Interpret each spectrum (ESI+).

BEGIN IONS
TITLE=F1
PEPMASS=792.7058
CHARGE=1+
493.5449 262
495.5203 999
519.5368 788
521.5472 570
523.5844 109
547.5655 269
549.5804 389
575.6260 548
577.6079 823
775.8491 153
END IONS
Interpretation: Tentative composition C49H94NO6+. RT 26.8 min.

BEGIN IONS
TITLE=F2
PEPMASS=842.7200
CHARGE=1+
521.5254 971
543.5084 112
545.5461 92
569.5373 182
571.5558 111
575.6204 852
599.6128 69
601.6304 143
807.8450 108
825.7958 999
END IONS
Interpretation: Tentative composition C53H96NO6+. RT 26.6 min.

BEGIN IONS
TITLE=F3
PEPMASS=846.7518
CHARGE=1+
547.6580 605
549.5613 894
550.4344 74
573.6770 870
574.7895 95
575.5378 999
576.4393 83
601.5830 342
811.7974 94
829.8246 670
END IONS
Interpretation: Ion C53H100NO6+, likely [M+NH4]+ of C53H96O6; structure open. RT 27.2 min.

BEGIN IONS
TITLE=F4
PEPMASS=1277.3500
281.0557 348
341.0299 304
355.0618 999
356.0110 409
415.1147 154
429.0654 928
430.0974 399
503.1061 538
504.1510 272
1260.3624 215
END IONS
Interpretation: Likely siloxane background ion. This scan alone may not settle the call. RT 26.2 min.

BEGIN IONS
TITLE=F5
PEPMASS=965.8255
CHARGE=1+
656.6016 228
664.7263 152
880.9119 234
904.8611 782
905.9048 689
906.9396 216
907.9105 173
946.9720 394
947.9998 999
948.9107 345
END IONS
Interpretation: The ion is C61H109N2O6+. This ion alone may not settle the call. RT 27.6 min.

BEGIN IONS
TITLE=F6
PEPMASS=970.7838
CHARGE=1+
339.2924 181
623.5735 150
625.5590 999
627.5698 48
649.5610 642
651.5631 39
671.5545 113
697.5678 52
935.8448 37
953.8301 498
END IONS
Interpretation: Tentative composition C63H104NO6+. This scan alone may not settle the call. RT 26.8 min.
Annotated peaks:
  649.5610: C40H75NO5+•
  627.5698: C42H75O3+
  625.5590: C45H71N+•
  623.5735: C43H75O2+
  339.2924: C24H37N+•

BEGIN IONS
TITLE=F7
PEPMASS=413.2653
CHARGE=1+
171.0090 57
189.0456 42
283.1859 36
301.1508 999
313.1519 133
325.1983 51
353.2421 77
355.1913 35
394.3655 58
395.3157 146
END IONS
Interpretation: Tentative composition C24H38NaO4+. This scan alone may not settle the call. RT 26.3 min.

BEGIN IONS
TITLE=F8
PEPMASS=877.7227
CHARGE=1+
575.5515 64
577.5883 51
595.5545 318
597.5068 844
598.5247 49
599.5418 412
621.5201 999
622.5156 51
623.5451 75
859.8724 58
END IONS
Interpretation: Ion C55H98NaO6+, likely [M+Na]+ of C55H98O6; structure open. This scan alone may not settle the call. RT 27.5 min.
Annotated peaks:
  621.5201: C40H70NaO3+
  577.5883: C39H77O2+

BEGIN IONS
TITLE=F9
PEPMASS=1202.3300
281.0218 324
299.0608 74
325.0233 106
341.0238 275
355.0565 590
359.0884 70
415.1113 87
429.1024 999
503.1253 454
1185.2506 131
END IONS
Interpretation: Likely siloxane background ion. This scan alone may not settle the call. RT 25.9 min.

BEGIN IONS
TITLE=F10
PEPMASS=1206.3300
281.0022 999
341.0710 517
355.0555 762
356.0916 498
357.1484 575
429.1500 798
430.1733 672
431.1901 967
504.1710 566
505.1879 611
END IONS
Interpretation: Likely siloxane background ion. This scan alone may not settle the call. RT 25.9 min.

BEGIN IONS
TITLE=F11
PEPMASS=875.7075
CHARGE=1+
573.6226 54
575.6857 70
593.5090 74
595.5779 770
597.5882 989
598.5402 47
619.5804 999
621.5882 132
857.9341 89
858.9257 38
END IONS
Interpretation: Ion C55H96NaO6+, likely [M+Na]+ of C55H96O6; structure open. Class: Glycerolipids. This scan alone may not settle the call. RT 27.0 min.
Annotated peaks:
  593.5090: C35H70NaO5+

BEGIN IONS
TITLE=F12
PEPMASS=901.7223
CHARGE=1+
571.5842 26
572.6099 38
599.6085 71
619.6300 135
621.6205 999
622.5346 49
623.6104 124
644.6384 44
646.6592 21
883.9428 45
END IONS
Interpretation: The ion is C57H98NaO6+. This scan alone may not settle the call. RT 26.9 min.

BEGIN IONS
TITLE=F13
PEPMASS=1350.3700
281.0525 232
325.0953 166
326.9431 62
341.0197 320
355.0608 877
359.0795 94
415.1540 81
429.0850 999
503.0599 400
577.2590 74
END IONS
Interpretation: Likely siloxane background ion. This scan alone may not settle the call. RT 26.5 min.

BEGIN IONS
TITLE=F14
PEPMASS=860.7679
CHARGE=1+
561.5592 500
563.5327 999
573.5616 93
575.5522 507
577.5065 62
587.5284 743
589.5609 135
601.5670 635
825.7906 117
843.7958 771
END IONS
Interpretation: Tentative composition C54H102NO6+. RT 27.5 min.

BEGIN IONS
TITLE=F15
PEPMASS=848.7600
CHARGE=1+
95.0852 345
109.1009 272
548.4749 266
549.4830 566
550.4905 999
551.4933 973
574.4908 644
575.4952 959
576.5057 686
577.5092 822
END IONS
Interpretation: The ion is C53H100NO6+. What was isolated is the M+2 isotope of that ion. RT 27.2 min.

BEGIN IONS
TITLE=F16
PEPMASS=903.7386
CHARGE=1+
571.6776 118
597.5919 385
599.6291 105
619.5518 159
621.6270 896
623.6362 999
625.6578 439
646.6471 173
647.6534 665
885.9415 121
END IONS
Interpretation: Tentative composition C57H100NaO6+. This scan alone may not settle the call. RT 27.5 min.

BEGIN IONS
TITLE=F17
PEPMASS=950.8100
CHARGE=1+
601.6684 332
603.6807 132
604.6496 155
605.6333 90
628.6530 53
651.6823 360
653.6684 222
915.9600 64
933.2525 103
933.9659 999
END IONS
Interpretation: Tentative composition C61H108NO6+. This scan alone may not settle the call. RT 27.6 min.

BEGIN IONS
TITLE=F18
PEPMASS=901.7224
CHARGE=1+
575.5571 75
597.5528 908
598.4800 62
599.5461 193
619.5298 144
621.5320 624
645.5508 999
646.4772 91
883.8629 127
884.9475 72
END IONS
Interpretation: The ion is C57H98NaO6+. This scan alone may not settle the call. RT 27.3 min.

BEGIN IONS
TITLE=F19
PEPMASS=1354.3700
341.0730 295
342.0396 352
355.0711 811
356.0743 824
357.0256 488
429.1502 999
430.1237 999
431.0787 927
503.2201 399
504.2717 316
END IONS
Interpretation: Likely siloxane background ion. This scan alone may not settle the call. RT 26.5 min.

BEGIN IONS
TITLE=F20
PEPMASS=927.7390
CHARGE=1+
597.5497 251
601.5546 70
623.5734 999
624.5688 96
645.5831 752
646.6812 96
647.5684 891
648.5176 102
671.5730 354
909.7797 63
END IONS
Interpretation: Ion C59H100NaO6+, likely [M+Na]+ of C59H100O6; structure open. Class: Glycerolipids. This scan alone may not settle the call. RT 27.2 min.
Annotated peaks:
  645.5831: C42H77O4+

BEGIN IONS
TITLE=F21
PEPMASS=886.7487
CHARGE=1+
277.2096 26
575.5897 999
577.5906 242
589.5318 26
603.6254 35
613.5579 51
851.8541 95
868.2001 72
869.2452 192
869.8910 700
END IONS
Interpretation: Tentative composition C55H100NO7+. This scan alone may not settle the call. RT 26.4 min.

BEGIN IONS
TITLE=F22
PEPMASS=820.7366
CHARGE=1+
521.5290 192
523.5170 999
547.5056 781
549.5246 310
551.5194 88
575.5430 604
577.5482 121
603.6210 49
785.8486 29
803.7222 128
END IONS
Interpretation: The ion is C51H98NO6+. This scan alone may not settle the call. RT 27.3 min.

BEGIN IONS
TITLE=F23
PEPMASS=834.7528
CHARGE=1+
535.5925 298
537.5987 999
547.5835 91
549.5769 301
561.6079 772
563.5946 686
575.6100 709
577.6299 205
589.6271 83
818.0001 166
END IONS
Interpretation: Tentative composition C52H100NO6+. RT 27.6 min.

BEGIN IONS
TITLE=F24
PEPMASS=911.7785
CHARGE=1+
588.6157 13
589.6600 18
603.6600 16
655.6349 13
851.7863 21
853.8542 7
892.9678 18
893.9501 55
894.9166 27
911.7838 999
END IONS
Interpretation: Tentative composition C57H103N2O6+. This ion alone may not settle the call. RT 26.9 min.

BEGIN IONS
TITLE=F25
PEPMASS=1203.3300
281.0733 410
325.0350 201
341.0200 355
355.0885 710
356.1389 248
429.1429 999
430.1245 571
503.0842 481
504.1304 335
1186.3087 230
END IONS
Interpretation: Likely siloxane background ion. This scan alone may not settle the call. RT 25.9 min.

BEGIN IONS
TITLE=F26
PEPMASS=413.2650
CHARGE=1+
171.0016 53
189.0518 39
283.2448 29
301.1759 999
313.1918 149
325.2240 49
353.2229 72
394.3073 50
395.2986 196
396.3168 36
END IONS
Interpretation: Tentative composition C24H38NaO4+. This scan alone may not settle the call. RT 25.9 min.
Annotated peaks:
  301.1759: C17H26NaO3+

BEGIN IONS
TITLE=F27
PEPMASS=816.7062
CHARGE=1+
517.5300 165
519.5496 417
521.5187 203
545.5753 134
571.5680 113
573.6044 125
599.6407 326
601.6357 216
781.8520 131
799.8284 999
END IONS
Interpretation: Tentative composition C51H94NO6+. This scan alone may not settle the call. RT 26.3 min.

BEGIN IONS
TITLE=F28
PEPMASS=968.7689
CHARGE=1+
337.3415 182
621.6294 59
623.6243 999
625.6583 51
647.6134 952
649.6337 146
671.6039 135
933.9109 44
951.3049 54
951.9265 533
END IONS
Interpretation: Tentative composition C63H102NO6+. RT 26.4 min.

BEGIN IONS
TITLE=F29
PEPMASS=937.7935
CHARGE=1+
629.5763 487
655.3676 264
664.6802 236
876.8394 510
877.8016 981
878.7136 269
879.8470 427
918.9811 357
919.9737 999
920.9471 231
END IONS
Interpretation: Tentative composition C59H105N2O6+. This ion alone may not settle the call. RT 26.9 min.

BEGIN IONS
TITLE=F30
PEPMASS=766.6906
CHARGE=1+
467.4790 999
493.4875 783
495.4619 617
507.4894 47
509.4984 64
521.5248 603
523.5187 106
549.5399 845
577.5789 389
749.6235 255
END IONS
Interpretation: Tentative composition C47H92NO6+. This scan alone may not settle the call. RT 26.7 min.

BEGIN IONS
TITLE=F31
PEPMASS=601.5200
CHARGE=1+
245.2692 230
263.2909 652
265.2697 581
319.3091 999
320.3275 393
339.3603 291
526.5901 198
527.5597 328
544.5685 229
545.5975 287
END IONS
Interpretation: Tentative composition C39H69O4+. This scan alone may not settle the call. RT 27.4 min.

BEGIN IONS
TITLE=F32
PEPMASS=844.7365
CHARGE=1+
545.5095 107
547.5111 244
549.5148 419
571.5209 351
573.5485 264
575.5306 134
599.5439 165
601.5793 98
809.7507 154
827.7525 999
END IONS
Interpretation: The ion is C53H98NO6+. This scan alone may not settle the call. RT 26.9 min.

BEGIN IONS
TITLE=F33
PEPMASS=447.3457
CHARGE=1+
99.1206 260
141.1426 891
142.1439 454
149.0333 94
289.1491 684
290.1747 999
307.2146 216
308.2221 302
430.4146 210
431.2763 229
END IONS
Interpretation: Tentative composition C28H47O4+. This scan alone may not settle the call. Some main peaks are unassigned, so the spectrum may be mixed. RT 26.0 min.

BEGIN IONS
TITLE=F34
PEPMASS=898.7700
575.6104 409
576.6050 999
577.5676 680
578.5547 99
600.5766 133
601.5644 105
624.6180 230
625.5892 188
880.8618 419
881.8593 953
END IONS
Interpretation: Tentative composition C57H102NO6+. What was isolated is the M+2 isotope of that ion. RT 27.2 min.

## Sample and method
Sample origin: Homo sapiens
Acquired on: LTQ Velos ETD
Method: LC-MS/MS lipidomics positive mode
Material: blood plasma
Clinical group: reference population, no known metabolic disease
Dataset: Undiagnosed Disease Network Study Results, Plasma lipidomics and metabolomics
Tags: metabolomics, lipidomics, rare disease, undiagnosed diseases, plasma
